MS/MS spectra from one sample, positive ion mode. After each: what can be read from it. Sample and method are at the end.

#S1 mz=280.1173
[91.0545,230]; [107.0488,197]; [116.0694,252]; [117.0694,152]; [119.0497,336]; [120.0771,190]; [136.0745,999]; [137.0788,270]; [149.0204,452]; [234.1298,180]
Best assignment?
Ion C14H18NO5+, likely [M+H]+ of C14H17NO5; structure open. Retention time: 0.6 min.
Peak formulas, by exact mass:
91.0545 C7H7+
107.0488 C7H7O+
116.0694 C5H10NO2+
117.0694 C9H9+
136.0745 C8H10NO+

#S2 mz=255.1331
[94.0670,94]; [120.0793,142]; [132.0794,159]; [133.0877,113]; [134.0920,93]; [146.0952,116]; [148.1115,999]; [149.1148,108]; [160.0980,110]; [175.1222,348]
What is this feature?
Ion C12H19N2O4+, likely [M+H]+ of C12H18N2O4; structure open. Retention time: 0.7 min.
Structure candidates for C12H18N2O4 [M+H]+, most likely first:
pyrraline, NC(CCCCn1c(C=O)ccc1CO)C(=O)O (0.30)
none of these (0.70)
Peak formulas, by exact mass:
120.0793 C8H10N+
132.0794 C9H10N+
133.0877 C9H11N+•
146.0952 C10H12N+
148.1115 C10H14N+
160.0980 C10H12N2+•
175.1222 C11H15N2+ loss of CH4O4

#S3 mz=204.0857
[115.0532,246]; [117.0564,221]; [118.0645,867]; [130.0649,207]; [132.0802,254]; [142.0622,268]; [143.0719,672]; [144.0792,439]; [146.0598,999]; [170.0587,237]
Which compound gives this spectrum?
By mass alone: 130.0649 C9H8N+. Possible markers: 130.0649 (indole methylene). Retention time: 0.8 min.

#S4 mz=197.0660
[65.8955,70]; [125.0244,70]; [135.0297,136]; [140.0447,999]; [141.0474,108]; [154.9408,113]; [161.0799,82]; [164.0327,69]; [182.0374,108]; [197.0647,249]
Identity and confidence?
Ion C7H9N4O3+, likely [M+H]+ of C7H8N4O3; structure open. Retention time: 0.9 min.
Structure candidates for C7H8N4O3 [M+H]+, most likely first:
1,7-dimethyluric acid, Cn1c(=O)[nH]c2[nH]c(=O)n(C)c2c1=O (0.36)
1,9-dimethyluric acid, Cn1c(=O)[nH]c2c([nH]c(=O)n2C)c1=O (0.12)
none of these (0.52)
Peak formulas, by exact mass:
135.0297 C5H3N4O+ loss of C2H6O2
140.0447 C5H6N3O2+ loss of C2H3NO
197.0647 C7H9N4O3+ (precursor)

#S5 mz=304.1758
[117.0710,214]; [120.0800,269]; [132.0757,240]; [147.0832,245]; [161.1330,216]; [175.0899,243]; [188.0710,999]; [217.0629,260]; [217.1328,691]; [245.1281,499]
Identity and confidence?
Best ion formula, uncertain: C14H26NO6+. A better scan would help confirm this. Some main peaks are unassigned, so the spectrum may be mixed. Retention time: 1.0 min.

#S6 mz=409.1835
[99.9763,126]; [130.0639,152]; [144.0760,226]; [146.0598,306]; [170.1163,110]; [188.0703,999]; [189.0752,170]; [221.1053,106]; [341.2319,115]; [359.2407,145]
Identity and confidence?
By mass alone: 144.0760 C5H10N3O2+, 130.0639 C9H8N+. Possible markers: 130.0639 (indole methylene). Retention time: 1.1 min.

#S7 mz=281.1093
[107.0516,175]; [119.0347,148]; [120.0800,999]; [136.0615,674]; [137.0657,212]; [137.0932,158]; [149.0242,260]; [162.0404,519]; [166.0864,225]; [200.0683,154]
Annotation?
By mass alone: 166.0864 C9H12NO2+, 120.0800 C8H10N+. Possible markers: 120.0800 (phenylalanine immonium). Retention time: 1.1 min.

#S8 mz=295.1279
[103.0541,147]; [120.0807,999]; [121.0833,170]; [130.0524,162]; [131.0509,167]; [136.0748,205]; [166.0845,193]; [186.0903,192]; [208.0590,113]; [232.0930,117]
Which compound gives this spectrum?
Ion C14H19N2O5+, likely [M+H]+ of C14H18N2O5; structure open. Likely class: Carboxylic acids and derivatives. Retention time: 1.5 min.
Structure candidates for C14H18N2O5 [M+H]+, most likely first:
Glutamylphenylalanine, NC(CCC(=O)NC(Cc1ccccc1)C(=O)O)C(=O)O (0.36)
none of these (0.64)
Peak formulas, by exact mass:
103.0541 C8H7+
120.0807 C8H10N+
130.0524 C8H6N2+•
136.0748 C8H10NO+
186.0903 C12H12NO+
208.0590 C10H10NO4+ loss of C4H9NO

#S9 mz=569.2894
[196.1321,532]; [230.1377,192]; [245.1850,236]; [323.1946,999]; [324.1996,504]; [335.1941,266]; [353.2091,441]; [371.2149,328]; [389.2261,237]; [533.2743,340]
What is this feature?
Precursor loses C6H12O6 to 389.2261, C12H20O10 to 245.1850. Retention time: 2.4 min.

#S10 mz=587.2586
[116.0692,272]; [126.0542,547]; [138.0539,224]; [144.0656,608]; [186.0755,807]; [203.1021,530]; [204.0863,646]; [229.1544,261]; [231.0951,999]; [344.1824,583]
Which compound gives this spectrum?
By mass alone: 144.0656 C6H10NO3+, 116.0692 C5H10NO2+. Retention time: 2.5 min.

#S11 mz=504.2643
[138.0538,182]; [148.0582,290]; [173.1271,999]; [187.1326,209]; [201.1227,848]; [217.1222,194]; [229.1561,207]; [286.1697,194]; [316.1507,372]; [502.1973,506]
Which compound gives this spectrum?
Best ion formula, uncertain: C21H38N5O9+. A better scan would help confirm this. Retention time: 2.6 min.
Peak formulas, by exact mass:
138.0538 C7H8NO2+
173.1271 C8H17N2O2+
187.1326 C10H19O3+
201.1227 C9H17N2O3+
217.1222 C14H17O2+
229.1561 C14H19N3+•
286.1697 C8H24N5O6+
316.1507 C15H24O7+•

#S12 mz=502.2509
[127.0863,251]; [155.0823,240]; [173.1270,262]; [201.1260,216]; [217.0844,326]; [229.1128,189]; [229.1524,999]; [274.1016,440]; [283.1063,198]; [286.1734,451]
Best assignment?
By mass alone: 127.0863 C6H11N2O+. Retention time: 2.7 min.

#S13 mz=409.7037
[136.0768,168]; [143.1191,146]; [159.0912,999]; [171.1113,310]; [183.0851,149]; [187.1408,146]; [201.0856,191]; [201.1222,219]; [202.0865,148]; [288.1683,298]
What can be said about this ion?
By mass alone: 159.0912 C10H11N2+. Possible markers: 159.0912 (tryptophan immonium). Retention time: 2.8 min.

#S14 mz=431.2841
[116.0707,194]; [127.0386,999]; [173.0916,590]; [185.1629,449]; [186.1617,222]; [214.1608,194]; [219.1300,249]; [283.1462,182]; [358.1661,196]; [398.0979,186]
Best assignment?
By mass alone: 127.0386 C6H7O3+, 116.0707 C5H10NO2+. Retention time: 2.8 min.

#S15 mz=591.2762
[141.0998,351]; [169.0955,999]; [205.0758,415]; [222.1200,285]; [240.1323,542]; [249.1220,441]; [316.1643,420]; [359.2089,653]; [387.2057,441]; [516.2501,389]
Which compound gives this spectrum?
No confident match or formula. Retention time: 2.9 min.

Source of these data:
Organisms in the study include: Homo sapiens, Rattus norvegicus
Acquired on: maXis
Preparation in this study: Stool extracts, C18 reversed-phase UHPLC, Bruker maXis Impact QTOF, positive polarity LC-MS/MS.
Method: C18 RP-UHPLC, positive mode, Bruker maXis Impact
Material: stool
Dataset: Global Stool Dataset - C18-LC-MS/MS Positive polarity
Tags: Stool
Repository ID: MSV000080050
